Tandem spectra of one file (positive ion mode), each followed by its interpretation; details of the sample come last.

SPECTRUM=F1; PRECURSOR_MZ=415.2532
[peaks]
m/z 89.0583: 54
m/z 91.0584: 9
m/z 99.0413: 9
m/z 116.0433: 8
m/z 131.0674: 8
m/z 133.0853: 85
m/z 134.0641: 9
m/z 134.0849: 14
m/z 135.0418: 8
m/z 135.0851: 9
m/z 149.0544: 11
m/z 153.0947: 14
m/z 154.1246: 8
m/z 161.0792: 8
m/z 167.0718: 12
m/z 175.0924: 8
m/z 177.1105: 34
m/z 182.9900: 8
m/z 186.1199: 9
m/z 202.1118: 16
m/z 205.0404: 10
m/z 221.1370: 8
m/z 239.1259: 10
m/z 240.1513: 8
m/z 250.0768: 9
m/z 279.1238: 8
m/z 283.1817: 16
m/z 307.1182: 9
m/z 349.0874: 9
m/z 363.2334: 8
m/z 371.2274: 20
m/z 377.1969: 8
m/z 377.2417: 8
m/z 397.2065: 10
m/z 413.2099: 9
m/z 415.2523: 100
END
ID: [M+H]+ of C18H38O10, probably Nonaethylene glycol, OCCOCCOCCOCCOCCOCCOCCOCCOCCO. Eluted at 2.6 min.

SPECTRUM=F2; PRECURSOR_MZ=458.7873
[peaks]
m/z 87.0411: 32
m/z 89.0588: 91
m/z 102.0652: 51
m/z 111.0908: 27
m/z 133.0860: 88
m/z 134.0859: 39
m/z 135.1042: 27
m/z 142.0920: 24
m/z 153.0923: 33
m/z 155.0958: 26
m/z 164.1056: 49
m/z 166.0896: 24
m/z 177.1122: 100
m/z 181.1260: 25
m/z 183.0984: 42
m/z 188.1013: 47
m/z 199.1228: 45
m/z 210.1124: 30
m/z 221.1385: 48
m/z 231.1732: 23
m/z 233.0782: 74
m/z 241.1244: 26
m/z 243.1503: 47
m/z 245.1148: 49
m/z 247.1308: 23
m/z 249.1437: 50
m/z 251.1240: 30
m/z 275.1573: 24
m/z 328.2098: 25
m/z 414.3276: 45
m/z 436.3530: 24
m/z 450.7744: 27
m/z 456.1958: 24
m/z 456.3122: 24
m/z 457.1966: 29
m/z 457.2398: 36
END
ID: Low-mass fragments fit 133.0860 C6H13O3+, 111.0908 C6H11N2+, 102.0652 C3H8N3O+, 89.0588 C4H9O2+. Eluted at 3.4 min.

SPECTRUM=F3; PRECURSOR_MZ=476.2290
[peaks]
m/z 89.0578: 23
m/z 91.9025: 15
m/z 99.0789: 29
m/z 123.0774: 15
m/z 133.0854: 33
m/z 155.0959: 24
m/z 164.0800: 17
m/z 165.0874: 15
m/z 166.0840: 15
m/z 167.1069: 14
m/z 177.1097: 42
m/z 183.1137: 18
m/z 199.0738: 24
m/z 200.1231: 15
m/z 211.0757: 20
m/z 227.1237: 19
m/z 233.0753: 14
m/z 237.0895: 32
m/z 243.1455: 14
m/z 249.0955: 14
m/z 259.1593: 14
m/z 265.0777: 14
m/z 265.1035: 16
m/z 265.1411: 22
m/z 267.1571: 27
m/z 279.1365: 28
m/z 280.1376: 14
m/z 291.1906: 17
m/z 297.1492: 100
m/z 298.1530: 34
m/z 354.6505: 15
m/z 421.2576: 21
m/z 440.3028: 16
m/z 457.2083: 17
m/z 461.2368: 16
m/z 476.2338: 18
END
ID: Low-mass fragments fit 167.1069 C10H15O2+. Eluted at 3.9 min.

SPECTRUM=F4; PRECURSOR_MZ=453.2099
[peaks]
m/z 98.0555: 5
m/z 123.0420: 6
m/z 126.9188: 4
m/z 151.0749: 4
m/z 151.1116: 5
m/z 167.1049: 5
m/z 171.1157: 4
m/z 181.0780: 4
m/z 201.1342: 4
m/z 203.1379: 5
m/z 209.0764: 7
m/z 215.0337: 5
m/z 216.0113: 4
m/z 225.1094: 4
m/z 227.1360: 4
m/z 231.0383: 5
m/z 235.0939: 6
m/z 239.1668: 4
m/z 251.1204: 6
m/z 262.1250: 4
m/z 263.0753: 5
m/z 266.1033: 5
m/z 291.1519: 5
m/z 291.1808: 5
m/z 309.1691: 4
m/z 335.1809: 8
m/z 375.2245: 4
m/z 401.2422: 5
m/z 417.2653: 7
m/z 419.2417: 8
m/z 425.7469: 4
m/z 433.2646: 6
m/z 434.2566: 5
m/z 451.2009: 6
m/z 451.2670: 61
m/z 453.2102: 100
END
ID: Tentative composition C21H34NaO9+. Another ion of the same compound would help confirm this. Eluted at 4.2 min.

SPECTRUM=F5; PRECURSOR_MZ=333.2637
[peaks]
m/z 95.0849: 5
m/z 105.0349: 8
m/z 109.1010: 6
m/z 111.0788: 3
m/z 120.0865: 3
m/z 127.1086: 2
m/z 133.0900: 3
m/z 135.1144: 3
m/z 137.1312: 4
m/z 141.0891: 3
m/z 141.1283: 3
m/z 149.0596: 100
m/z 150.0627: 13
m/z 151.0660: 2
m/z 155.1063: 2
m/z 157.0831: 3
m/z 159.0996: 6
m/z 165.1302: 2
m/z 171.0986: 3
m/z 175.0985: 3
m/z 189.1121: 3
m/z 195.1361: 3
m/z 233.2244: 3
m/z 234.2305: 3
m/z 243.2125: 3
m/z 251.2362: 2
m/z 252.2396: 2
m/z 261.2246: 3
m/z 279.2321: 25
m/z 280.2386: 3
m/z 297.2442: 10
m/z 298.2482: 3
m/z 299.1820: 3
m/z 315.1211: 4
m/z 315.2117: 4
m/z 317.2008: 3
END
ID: Low-mass fragments fit 109.1010 C8H13+, 95.0849 C7H11+. Ranked ion formulas (unconfirmed): C18H37O5+ (47% of fragment height). Eluted at 5.0 min.

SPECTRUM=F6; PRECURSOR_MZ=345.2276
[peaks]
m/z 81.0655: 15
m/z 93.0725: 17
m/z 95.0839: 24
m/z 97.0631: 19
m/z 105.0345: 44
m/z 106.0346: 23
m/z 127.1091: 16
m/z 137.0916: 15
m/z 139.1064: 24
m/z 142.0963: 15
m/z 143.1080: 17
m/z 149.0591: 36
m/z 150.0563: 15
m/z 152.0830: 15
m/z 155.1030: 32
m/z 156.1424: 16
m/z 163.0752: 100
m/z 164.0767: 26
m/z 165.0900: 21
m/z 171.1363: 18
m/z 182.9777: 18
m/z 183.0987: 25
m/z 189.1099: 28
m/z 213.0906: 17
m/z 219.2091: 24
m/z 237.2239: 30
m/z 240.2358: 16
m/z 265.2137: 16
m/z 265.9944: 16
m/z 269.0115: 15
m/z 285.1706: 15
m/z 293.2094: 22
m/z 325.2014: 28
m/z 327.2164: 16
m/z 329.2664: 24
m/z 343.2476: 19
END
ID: Tentative composition C18H33O6+. This spectrum alone may not be enough to confirm it. Some main peaks are unassigned, so the spectrum may be mixed. Eluted at 5.4 min.

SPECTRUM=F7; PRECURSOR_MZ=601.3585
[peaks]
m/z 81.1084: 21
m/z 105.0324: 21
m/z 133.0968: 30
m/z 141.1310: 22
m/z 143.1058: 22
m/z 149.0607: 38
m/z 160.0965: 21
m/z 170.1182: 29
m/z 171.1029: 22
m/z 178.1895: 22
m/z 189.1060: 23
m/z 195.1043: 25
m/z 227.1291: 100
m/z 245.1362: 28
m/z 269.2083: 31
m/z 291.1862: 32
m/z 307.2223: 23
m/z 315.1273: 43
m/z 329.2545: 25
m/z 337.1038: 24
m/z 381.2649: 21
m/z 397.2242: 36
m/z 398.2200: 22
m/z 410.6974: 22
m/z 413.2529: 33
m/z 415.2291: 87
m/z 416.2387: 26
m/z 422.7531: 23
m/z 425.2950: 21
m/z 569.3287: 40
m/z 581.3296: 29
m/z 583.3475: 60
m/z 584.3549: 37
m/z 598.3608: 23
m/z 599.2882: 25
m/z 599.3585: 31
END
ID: Mass differences fit H2O to 583.3475, CH4O to 569.3287. Low-mass fragments fit 160.0965 C7H14NO3+. Eluted at 5.7 min.

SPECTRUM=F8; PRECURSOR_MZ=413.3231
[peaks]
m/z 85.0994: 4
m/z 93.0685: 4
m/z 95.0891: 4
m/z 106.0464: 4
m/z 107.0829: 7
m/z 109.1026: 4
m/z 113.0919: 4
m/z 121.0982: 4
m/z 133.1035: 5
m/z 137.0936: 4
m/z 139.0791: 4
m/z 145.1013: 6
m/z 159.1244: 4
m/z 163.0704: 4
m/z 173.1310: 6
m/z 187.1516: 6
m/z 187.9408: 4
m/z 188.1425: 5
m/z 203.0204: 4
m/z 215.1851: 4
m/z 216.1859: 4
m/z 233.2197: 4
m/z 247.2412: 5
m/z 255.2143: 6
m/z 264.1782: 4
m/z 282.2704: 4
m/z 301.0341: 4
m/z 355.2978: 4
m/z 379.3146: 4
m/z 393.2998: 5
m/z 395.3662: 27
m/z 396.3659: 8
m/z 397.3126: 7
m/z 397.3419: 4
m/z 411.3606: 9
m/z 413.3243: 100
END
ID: Tentative composition C22H46NaO5+. Another ion of the same compound would help confirm this. Eluted at 7.5 min.

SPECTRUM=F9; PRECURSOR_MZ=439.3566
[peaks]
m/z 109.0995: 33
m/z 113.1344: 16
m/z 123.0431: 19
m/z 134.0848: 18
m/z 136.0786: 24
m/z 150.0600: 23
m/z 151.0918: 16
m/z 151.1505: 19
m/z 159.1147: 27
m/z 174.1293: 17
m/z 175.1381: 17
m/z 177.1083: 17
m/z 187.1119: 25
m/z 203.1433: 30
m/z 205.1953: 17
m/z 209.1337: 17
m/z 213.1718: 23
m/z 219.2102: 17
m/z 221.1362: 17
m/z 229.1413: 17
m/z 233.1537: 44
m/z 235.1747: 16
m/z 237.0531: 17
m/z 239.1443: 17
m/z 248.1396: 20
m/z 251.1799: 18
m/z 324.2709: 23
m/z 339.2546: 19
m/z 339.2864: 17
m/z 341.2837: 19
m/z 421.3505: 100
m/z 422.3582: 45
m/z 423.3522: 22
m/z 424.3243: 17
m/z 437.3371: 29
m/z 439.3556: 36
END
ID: Tentative composition C30H47O2+. Eluted at 8.0 min.

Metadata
Source: Homo sapiens
Mass spectrometer: maXis
Preparation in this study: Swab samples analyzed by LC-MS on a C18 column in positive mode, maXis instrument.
Run details: material: skin swab, chest; method: C18 column, positive mode, maXis
Data set: Surferbiome London
MassIVE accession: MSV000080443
